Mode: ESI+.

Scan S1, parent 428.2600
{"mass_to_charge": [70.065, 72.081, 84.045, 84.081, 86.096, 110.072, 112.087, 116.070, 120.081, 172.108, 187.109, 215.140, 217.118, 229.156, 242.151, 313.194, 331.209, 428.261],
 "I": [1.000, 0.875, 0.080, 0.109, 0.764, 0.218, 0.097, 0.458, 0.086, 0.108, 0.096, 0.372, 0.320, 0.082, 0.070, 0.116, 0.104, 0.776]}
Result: C18H34N7O5+; most likely C18H33N7O5 as [M+H]+. No structure assigned. Elutes at 1.7 min.
Ranked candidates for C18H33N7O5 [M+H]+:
CC(C)C(N)C(=O)NCC(=O)NC(CCCNC(=N)N)C(=O)N1CCCC1C(=O)O (in silico), p=10%
none of these, p=90%
Annotated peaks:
70.065 = C4H8N+
72.081 = C4H10N+
84.045 = C4H6NO+
84.081 = C5H10N+
86.096 = C5H12N+
110.072 = C5H8N3+
112.087 = C5H10N3+
116.070 = C5H10NO2+
120.081 = C8H10N+
172.108 = C7H14N3O2+
217.118 = C9H17N2O4+
229.156 = C11H21N2O3+
331.209 = C13H27N6O4+ (loss of C5H7NO)
428.261 = C18H34N7O5+ precursor

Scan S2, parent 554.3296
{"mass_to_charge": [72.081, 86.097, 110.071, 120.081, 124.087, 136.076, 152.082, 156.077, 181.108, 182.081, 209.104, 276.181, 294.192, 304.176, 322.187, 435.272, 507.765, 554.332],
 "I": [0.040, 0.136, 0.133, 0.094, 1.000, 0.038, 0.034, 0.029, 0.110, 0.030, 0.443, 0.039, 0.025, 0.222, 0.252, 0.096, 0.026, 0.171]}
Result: C25H44N7O7+; most likely C25H43N7O7 as [M+H]+. No structure assigned. Class: Polypeptides. Elutes at 1.8 min.
Annotated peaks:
72.081 = C4H10N+
86.097 = C5H12N+
110.071 = C5H8N3+
120.081 = C8H10N+
124.087 = C6H10N3+
181.108 = C8H13N4O+
209.104 = C9H13N4O2+
435.272 = C21H35N6O4+
554.332 = C25H44N7O7+ precursor

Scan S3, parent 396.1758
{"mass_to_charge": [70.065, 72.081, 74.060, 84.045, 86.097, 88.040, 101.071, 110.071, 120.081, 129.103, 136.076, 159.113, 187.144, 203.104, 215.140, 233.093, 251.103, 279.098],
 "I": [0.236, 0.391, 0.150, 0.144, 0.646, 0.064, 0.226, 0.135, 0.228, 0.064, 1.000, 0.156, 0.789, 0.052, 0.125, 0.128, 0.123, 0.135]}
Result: [M+H]+ of C18H25N3O7; a weak lead is Thr-Glu-Phe, CC(O)C(N)C(=O)NC(CCC(=O)O)C(=O)NC(Cc1ccccc1)C(=O)O or something close to it. A better scan would help confirm this. Elutes at 1.8 min.
Ranked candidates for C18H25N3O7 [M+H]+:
Thr-Glu-Phe, CC(O)C(N)C(=O)NC(CCC(=O)O)C(=O)NC(Cc1ccccc1)C(=O)O, p=54%
Glu-Thr-Phe, CC(O)C(NC(=O)C(N)CCC(=O)O)C(=O)NC(Cc1ccccc1)C(=O)O, p=6%
none of these, p=40%
Annotated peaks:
70.065 = C4H8N+
72.081 = C4H10N+
74.060 = C3H8NO+
84.045 = C4H6NO+
86.097 = C5H12N+
88.040 = C3H6NO2+
101.071 = C4H9N2O+
110.071 = C5H8N3+
120.081 = C8H10N+
136.076 = C8H10NO+
159.113 = C7H15N2O2+
187.144 = C9H19N2O2+
203.104 = C8H15N2O4+
215.140 = C10H19N2O3+
233.093 = C12H13N2O3+
251.103 = C12H15N2O4+
279.098 = C13H15N2O5+

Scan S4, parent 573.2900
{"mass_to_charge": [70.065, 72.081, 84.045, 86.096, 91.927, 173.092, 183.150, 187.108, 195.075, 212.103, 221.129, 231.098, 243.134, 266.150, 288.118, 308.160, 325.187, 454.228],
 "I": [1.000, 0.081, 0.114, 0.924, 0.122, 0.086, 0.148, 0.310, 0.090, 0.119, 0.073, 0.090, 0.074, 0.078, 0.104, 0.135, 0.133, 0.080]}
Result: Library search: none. No confident formula. By mass alone: 173.092 C7H13N2O3+, 86.096 C5H12N+, 84.045 C4H6NO+, 72.081 C4H10N+, 70.065 C4H8N+. Often a marker: 86.096 (leucine or isoleucine immonium), 70.065 (proline immonium); isomers are possible. Elutes at 1.8 min.

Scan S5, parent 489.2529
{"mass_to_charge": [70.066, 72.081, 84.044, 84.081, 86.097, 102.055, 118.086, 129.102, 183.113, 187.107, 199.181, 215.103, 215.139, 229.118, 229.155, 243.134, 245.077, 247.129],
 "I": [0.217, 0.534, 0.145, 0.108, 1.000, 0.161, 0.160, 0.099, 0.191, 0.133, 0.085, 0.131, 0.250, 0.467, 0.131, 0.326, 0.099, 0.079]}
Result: C21H37N4O9+; most likely C21H36N4O9 as [M+H]+. No structure assigned. Class: Polypeptides. Elutes at 1.8 min.
Annotated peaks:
70.066 = C4H8N+
72.081 = C4H10N+
84.044 = C4H6NO+
84.081 = C5H10N+
86.097 = C5H12N+
102.055 = C4H8NO2+
118.086 = C5H12NO2+
183.113 = C9H15N2O2+
187.107 = C8H15N2O3+
199.181 = C11H23N2O+
215.103 = C9H15N2O4+
215.139 = C10H19N2O3+
229.118 = C10H17N2O4+
229.155 = C11H21N2O3+
243.134 = C11H19N2O4+
245.077 = C9H13N2O6+
247.129 = C10H19N2O5+

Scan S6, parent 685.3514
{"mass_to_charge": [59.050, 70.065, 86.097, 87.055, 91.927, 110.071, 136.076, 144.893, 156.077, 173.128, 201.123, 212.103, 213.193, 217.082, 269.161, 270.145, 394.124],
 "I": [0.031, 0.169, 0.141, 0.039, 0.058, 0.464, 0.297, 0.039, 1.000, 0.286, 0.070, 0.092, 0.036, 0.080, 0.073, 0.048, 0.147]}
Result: C29H49N8O11+; most likely C29H48N8O11 as [M+H]+. No structure assigned. Elutes at 1.8 min.
Annotated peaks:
70.065 = C4H8N+
86.097 = C5H12N+
110.071 = C5H8N3+
136.076 = C8H10NO+
156.077 = C6H10N3O2+
173.128 = C8H17N2O2+
201.123 = C9H17N2O3+
212.103 = C9H14N3O3+
217.082 = C8H13N2O5+
269.161 = C12H21N4O3+
394.124 = C17H20N3O8+

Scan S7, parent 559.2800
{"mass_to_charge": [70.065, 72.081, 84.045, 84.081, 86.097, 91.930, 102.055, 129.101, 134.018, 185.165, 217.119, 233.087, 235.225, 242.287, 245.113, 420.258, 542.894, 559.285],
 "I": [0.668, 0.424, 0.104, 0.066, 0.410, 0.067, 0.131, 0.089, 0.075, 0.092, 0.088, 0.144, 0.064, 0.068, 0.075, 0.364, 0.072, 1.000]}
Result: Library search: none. Formula candidates: C33H39N2O6+ (score 0.21, explains 69%). By mass alone: 102.055 C4H8NO2+, 86.097 C5H12N+, 84.081 C5H10N+, 84.045 C4H6NO+, 72.081 C4H10N+, 70.065 C4H8N+. Often a marker: 86.097 (leucine or isoleucine immonium), 84.045 (glutamate or glutamine fragment), 70.065 (proline immonium); isomers are possible. Elutes at 1.8 min.

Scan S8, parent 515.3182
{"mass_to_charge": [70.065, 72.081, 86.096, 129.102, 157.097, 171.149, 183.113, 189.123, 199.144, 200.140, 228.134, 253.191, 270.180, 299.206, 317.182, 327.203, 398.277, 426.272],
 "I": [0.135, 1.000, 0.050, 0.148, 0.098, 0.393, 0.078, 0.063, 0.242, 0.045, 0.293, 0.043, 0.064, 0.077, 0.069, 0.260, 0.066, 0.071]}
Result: C23H43N6O7+; most likely C23H42N6O7 as [M+H]+. No structure assigned. Class: Carboxylic acids and derivatives. Elutes at 1.8 min.
Ranked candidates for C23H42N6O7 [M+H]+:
CC(NC(=O)C(NC(=O)C(C)NC(=O)CNC(=O)C(NC(=O)C(N)C(C)C)C(C)C)C(C)C)C(=O)O (in silico), p=13%
none of these, p=87%
Annotated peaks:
70.065 = C4H8N+
72.081 = C4H10N+
86.096 = C5H12N+
157.097 = C7H13N2O2+
171.149 = C9H19N2O+
183.113 = C9H15N2O2+
189.123 = C8H17N2O3+
199.144 = C10H19N2O2+
200.140 = C9H18N3O2+
228.134 = C10H18N3O3+
253.191 = C14H25N2O2+
270.180 = C13H24N3O3+
317.182 = C13H25N4O5+
327.203 = C15H27N4O4+
398.277 = C19H36N5O4+
426.272 = C20H36N5O5+ (loss of C3H7NO2)

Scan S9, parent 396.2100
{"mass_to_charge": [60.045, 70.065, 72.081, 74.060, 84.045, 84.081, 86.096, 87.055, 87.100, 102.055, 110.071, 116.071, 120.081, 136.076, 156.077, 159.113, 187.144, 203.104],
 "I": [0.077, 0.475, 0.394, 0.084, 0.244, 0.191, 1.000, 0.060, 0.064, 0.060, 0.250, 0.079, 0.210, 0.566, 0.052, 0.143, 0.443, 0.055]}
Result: C19H30N3O6+; most likely C19H29N3O6 as [M+H]+. No structure assigned. Class: Polypeptides. Elutes at 1.9 min.
Ranked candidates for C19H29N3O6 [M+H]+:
Leu-Thr-Tyr, CC(C)CC(N)C(=O)NC(C(=O)NC(Cc1ccc(O)cc1)C(=O)O)C(C)O, p=8%
Thr-Leu-Tyr, CC(C)CC(NC(=O)C(N)C(C)O)C(=O)NC(Cc1ccc(O)cc1)C(=O)O, p=3%
none of these, p=89%
Annotated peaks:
60.045 = C2H6NO+
70.065 = C4H8N+
72.081 = C4H10N+
74.060 = C3H8NO+
84.045 = C4H6NO+
84.081 = C5H10N+
86.096 = C5H12N+
87.055 = C3H7N2O+
102.055 = C4H8NO2+
110.071 = C5H8N3+
116.071 = C5H10NO2+
120.081 = C8H10N+
136.076 = C8H10NO+
156.077 = C6H10N3O2+
159.113 = C7H15N2O2+
187.144 = C9H19N2O2+

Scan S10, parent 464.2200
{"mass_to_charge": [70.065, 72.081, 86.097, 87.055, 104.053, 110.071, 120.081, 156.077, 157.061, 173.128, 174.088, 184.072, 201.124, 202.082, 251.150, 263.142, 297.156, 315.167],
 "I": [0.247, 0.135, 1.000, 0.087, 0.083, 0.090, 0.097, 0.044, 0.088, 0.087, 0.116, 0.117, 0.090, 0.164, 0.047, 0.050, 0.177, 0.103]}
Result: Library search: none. No confident formula. By mass alone: 173.128 C8H17N2O2+, 157.061 C6H9N2O3+, 120.081 C8H10N+, 110.071 C5H8N3+, 87.055 C3H7N2O+, 86.097 C5H12N+, 72.081 C4H10N+, 70.065 C4H8N+. Often a marker: 70.065 (proline immonium); isomers are possible. Elutes at 1.9 min.

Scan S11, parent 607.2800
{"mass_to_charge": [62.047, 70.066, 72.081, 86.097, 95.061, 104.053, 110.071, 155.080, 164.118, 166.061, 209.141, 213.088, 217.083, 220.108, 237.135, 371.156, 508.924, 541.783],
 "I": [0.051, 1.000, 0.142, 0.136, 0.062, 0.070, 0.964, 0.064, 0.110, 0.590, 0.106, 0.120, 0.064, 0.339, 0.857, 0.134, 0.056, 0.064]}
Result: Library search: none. No confident formula. By mass alone: 164.118 C9H14N3+, 110.071 C5H8N3+, 86.097 C5H12N+, 72.081 C4H10N+, 70.066 C4H8N+. Often a marker: 110.071 (histidine immonium), 70.066 (proline immonium); isomers are possible. Elutes at 1.9 min.

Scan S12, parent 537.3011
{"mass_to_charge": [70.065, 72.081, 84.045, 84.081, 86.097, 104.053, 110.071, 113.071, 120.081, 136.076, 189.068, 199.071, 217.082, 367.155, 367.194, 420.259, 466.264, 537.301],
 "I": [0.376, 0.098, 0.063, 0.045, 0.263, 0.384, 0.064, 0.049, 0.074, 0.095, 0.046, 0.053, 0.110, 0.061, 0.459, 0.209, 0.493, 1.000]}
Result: Best ion formula, uncertain: C23H42N6NaO7+. A better scan would help confirm this. Elutes at 1.9 min.
Annotated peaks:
70.065 = C4H8N+
72.081 = C4H10N+
84.045 = C4H6NO+
84.081 = C5H10N+
86.097 = C5H12N+
110.071 = C5H8N3+
113.071 = C5H9N2O+
120.081 = C8H10N+
136.076 = C8H10NO+
217.082 = C8H13N2O5+
420.259 = C19H35N5NaO4+
466.264 = C20H37N5NaO6+ (loss of C3H5NO)
537.301 = C23H42N6NaO7+ precursor

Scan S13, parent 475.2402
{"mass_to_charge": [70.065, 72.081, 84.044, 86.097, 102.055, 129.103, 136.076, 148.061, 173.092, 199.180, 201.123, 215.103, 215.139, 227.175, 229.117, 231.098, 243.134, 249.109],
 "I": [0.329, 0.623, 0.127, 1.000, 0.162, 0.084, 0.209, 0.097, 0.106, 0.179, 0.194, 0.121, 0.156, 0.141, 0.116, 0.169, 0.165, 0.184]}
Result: C20H35N4O9+; most likely C20H34N4O9 as [M+H]+. No structure assigned. Class: Polypeptides. Elutes at 1.9 min.
Annotated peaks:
70.065 = C4H8N+
72.081 = C4H10N+
84.044 = C4H6NO+
86.097 = C5H12N+
102.055 = C4H8NO2+
136.076 = C8H10NO+
148.061 = C5H10NO4+
173.092 = C7H13N2O3+
199.180 = C11H23N2O+
201.123 = C9H17N2O3+
215.103 = C9H15N2O4+
215.139 = C10H19N2O3+
227.175 = C12H23N2O2+
229.117 = C10H17N2O4+
231.098 = C9H15N2O5+
243.134 = C11H19N2O4+
249.109 = C9H17N2O6+

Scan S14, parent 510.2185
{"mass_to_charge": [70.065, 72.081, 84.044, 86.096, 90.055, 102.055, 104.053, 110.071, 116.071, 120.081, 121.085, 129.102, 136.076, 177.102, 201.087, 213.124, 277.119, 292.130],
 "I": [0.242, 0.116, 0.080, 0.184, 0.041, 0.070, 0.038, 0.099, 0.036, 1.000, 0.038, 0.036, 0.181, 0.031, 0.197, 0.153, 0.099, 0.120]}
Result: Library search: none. Formula candidates: C22H32N5O9+ (score 0.09, explains 97%). By mass alone: 136.076 C8H10NO+, 120.081 C8H10N+, 110.071 C5H8N3+, 102.055 C4H8NO2+, 86.096 C5H12N+, 84.044 C4H6NO+, 72.081 C4H10N+, 70.065 C4H8N+. Often a marker: 136.076 (tyrosine immonium), 120.081 (phenylalanine immonium), 86.096 (leucine or isoleucine immonium); isomers are possible. Elutes at 1.9 min.

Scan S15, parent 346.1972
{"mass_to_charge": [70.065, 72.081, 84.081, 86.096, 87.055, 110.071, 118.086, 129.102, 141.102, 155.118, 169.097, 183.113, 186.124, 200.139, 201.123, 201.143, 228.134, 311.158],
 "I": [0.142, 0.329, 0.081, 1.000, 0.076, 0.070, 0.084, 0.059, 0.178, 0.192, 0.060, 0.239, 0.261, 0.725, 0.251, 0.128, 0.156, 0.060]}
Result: C15H28N3O6+; most likely C15H27N3O6 as [M+H]+. No structure assigned. Elutes at 1.9 min.
Ranked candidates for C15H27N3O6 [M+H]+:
Leu-Asp-Val, CC(C)CC(N)C(=O)NC(CC(=O)O)C(=O)NC(C(=O)O)C(C)C, p=23%
Asp-Leu-Val, CC(C)CC(NC(=O)C(N)CC(=O)O)C(=O)NC(C(=O)O)C(C)C, p=10%
Asp-Ile-Val, CCC(C)C(NC(=O)C(N)CC(=O)O)C(=O)NC(C(=O)O)C(C)C, p=9%
Ile-Asp-Val, CCC(C)C(N)C(=O)NC(CC(=O)O)C(=O)NC(C(=O)O)C(C)C, p=5%
none of these, p=53%
Annotated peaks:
70.065 = C4H8N+
72.081 = C4H10N+
84.081 = C5H10N+
86.096 = C5H12N+
87.055 = C3H7N2O+
110.071 = C5H8N3+
118.086 = C5H12NO2+
141.102 = C7H13N2O+
155.118 = C8H15N2O+
169.097 = C8H13N2O2+
183.113 = C9H15N2O2+
186.124 = C8H16N3O2+
200.139 = C9H18N3O2+
201.123 = C9H17N2O3+
228.134 = C10H18N3O3+

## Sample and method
Source: Mus musculus
Acquired on: Q Exactive
Study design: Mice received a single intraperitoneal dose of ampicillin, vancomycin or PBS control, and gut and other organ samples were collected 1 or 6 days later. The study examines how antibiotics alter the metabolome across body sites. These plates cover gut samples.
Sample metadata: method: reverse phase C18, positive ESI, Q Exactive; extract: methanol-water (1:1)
Project: ABX 3D Mouse Plates 1-16
Repository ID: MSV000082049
